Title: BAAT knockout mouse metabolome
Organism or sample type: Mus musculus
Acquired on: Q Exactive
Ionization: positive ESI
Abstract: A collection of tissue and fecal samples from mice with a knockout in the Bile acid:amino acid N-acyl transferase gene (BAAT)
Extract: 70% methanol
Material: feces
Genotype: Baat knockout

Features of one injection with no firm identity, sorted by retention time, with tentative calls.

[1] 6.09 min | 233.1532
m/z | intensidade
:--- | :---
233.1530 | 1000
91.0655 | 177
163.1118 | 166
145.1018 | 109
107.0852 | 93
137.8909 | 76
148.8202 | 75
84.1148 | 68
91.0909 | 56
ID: Assigned ions: 163.1118 C11H15O+, 145.1018 C11H13+, 107.0852 C8H11+. Tentative composition C15H21O2+.

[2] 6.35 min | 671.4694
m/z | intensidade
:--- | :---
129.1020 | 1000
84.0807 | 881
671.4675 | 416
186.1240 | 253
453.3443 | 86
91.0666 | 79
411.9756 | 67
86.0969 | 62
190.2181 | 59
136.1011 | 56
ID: Peaks explained: 186.1240 C8H16N3O2+, 86.0969 C5H12N+, 84.0807 C5H10N+. Likely formula C33H62N6O8 ([M+H]+, ion C33H63N6O8+). Class: Polypeptides.

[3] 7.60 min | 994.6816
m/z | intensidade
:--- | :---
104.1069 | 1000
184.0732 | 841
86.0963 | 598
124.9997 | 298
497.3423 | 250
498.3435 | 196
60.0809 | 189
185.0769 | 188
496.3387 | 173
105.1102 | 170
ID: By mass alone: 104.1069 C5H14NO+, 86.0963 C5H12N+, 60.0809 C3H10N+. Commonly read as 104.1069 (choline), though other structures fit.

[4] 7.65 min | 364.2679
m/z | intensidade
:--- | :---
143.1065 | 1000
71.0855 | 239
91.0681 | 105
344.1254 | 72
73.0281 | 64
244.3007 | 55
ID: Peaks explained: 143.1065 C8H15O2+, 71.0855 C5H11+. Likely formula C18H34O6 ([M+NH4]+, ion C18H38NO6+).
Candidates for C18H34O6 [M+NH4]+, with the chance of each: 0.10 CCC(CC)C(=O)OCCOCCOCCOC(=O)C(CC)CC | 0.07 CCC(C)(C)C(=O)OCCOCCOCCOC(=O)C(C)(C)CC | 0.83 none of these

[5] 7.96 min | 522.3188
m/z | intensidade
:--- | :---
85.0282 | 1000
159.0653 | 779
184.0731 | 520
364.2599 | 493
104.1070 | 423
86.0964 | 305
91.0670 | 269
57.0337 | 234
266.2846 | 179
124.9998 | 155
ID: Fragment formulas: 364.2599 C18H39NO4P+, 184.0731 C5H15NO4P+, 159.0653 C7H11O4+, 104.1070 C5H14NO+, 86.0964 C5H12N+, 85.0282 C4H5O2+. Tentatively the lipid PE O-20:2;O (C25H48NO8P, [M+H]+).

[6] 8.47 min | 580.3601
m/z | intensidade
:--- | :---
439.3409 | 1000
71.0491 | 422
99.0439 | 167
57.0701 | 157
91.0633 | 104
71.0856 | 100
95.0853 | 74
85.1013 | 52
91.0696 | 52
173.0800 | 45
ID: Precursor loses C2H8NO4P to 439.3409. Main product ions: 439.3409 C26H47O5+, 71.0491 C4H7O+. Tentatively the lipid PE 23:1;O (C28H54NO9P, [M+H]+).

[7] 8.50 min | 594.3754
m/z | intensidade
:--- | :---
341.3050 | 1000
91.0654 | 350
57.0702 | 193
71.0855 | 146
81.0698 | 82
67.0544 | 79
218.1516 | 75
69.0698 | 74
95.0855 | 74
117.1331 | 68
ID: By mass alone: 95.0855 C7H11+, 81.0698 C6H9+, 71.0855 C5H11+, 69.0698 C5H9+, 67.0544 C5H7+, 57.0702 C4H9+.

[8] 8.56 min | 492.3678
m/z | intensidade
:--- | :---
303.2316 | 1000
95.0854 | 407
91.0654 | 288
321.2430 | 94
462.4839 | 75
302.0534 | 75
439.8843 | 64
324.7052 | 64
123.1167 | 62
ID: Fragments: 321.2430 C20H33O3+, 303.2316 C20H31O2+, 123.1167 C9H15+, 95.0854 C7H11+. Tentative composition C29H50NO5+.
